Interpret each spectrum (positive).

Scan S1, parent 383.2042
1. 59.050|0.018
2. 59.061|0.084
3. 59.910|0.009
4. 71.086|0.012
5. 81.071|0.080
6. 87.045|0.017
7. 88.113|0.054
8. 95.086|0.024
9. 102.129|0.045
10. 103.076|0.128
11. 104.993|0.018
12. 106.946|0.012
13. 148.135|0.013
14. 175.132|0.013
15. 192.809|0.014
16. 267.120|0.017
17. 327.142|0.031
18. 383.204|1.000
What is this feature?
Likely Tributyl citrate, CCCCOC(=O)CC(O)(CC(=O)OCCCC)C(=O)OCCCC (C18H32O7, [M+Na]+). Confidence 0.70. tR 16.5 min.
Peak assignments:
- 383.204 C18H32NaO7+ (precursor)
- 327.142 C14H24NaO7+ (C4H8 lost)
- 267.120 C12H20NaO5+
- 103.076 C5H11O2+ (*C(=O)OCCCC)
- 95.086 C7H11+
- 87.045 C4H7O2+
- 81.071 C6H9+
- 71.086 C5H11+
- 59.050 C3H7O+
Chance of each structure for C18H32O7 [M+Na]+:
- Tributyl citrate, CCCCOC(=O)CC(O)(CC(=O)OCCCC)C(=O)OCCCC, p=0.70
- none of these, p=0.30

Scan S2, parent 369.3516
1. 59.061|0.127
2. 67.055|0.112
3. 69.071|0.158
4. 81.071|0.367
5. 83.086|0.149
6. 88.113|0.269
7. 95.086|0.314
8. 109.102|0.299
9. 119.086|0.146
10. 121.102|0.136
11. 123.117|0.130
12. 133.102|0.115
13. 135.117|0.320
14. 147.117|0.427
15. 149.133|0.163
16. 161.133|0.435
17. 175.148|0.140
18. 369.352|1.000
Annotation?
[M+H-2H2O]+ of C27H48O2; a weak lead is 5-beta-cholestan-3-beta,6-beta-diol, CC(C)CCCC(C)C1CCC2C3CC(O)C4CC(O)CCC4(C)C3CCC12C or something close to it. Likely class: Steroids and steroid derivatives. Confidence 0.66. tR 16.5 min.
Peak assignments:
- 369.352 C27H45+ (precursor)
- 175.148 C13H19+
- 161.133 C12H17+
- 149.133 C11H17+
- 147.117 C11H15+
- 135.117 C10H15+
- 133.102 C10H13+
- 123.117 C9H15+
- 121.102 C9H13+
- 119.086 C9H11+
- 109.102 C8H13+
- 95.086 C7H11+
- 83.086 C6H11+
- 81.071 C6H9+
- 69.071 C5H9+
- 67.055 C5H7+

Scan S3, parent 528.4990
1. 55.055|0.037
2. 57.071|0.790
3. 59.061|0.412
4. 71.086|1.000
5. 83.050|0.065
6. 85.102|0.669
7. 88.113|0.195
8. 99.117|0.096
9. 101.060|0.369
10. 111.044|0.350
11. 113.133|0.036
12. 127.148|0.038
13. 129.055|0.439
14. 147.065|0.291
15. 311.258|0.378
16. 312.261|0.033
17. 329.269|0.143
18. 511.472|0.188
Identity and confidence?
Ion C32H66NO4+, likely [M+NH4]+ of C32H62O4; structure open. Likely class: Fatty Acyls. Confidence 0.89. tR 16.5 min.
Peak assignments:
- 511.472 C32H63O4+ (NH3 lost)
- 329.269 C19H37O4+
- 147.065 C6H11O4+
- 129.055 C6H9O3+
- 111.044 C6H7O2+
- 101.060 C5H9O2+
- 99.117 C7H15+
- 85.102 C6H13+
- 83.050 C5H7O+
- 71.086 C5H11+
- 57.071 C4H9+
Chance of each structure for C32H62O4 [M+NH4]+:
- bis(11-methyldodecyl) hexanedioate, CC(C)CCCCCCCCCCOC(=O)CCCCC(=O)OCCCCCCCCCCC(C)C, p=0.16
- ditridecyl hexanedioate, CCCCCCCCCCCCCOC(=O)CCCCC(=O)OCCCCCCCCCCCCC, p=0.12
- none of these, p=0.72

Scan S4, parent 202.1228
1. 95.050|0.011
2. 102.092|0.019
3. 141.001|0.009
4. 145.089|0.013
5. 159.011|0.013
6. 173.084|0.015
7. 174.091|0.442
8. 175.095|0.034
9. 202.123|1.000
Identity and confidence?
Tentatively 6-ethoxy-2,4-dimethylquinoline, CCOc1ccc2nc(C)cc(C)c2c1 (C13H15NO, [M+H]+). Confidence 0.65. tR 16.6 min.
Peak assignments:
- 202.123 C13H16NO+ (precursor)
- 174.091 C11H12NO+ (C2H4 lost)
- 102.092 C5H12NO+
Chance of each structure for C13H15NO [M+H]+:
- 6-ethoxy-2,4-dimethylquinoline, CCOc1ccc2nc(C)cc(C)c2c1, p=0.65
- none of these, p=0.35

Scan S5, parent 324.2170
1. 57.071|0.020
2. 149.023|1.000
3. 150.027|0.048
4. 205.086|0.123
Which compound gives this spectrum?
[M+NH4]+ of C18H26O4; a weak lead is 2-O-(3-methylbutyl) 1-O-pentyl benzene-1,2-dicarboxylate, CCCCCOC(=O)c1ccccc1C(=O)OCCC(C)C or something close to it. Likely class: Benzene and substituted derivatives. Confidence 0.51. tR 16.6 min.
Peak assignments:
- 149.023 C8H5O3+

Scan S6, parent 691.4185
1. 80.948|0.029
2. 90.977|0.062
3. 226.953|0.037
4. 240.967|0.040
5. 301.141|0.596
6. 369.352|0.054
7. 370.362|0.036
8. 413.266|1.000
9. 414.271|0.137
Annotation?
Ion formula probably C40H60NaO8+. This scan alone may not settle the call. Confidence 0.64. tR 16.6 min.
Peak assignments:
- 413.266 C24H38NaO4+
- 301.141 C16H22NaO4+

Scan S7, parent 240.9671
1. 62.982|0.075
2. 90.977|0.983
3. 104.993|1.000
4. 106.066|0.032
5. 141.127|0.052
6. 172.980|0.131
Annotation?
Probably not a sample metabolite as such: salt cluster ion, C4H5O6Na4+. Confidence 0.97. tR 16.6 min.

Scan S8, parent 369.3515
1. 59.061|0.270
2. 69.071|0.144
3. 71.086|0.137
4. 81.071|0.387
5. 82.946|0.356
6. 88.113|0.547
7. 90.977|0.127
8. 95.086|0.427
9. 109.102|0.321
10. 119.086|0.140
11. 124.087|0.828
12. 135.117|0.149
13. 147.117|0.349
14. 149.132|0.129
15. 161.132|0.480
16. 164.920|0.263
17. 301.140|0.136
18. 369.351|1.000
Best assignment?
Composition C27H45+; not identified further. This scan alone may not settle the call. Confidence 0.98. tR 16.7 min.
Peak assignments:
- 369.351 C27H45+ (precursor)
- 161.132 C12H17+
- 149.132 C11H17+
- 147.117 C11H15+
- 135.117 C10H15+
- 119.086 C9H11+
- 109.102 C8H13+
- 95.086 C7H11+
- 81.071 C6H9+
- 71.086 C5H11+
- 69.071 C5H9+
Chance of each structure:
- Cholestan-3-One, CC(C)CCCC(C)C1CCC2C3CCC4CC(=O)CCC4(C)C3CCC12C as [M+H-H2O]+, p=0.16
- 5-beta-cholestan-3-beta,6-beta-diol, CC(C)CCCC(C)C1CCC2C3CC(O)C4CC(O)CCC4(C)C3CCC12C as [M+H-2H2O]+, p=0.06
- 5beta-cholestane-3alpha,7alpha-diol, CC(C)CCCC(C)C1CCC2C3C(O)CC4CC(O)CCC4(C)C3CCC12C as [M+H-2H2O]+, p=0.06
- 5alpha-Hydroxycholesterol, CC(C)CCCC(C)C1CCC2C3CCC4(O)CC(O)CCC4(C)C3CCC12C as [M+H-2H2O]+, p=0.05
- CC(C)CCCC(C)C1CCC2C3CCC4CC(O)CC(O)C4(C)C3CCC12C as [M+H-2H2O]+, p=0.05
- none of these, p=0.62

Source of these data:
Organism or sample type: Homo sapiens
Preparation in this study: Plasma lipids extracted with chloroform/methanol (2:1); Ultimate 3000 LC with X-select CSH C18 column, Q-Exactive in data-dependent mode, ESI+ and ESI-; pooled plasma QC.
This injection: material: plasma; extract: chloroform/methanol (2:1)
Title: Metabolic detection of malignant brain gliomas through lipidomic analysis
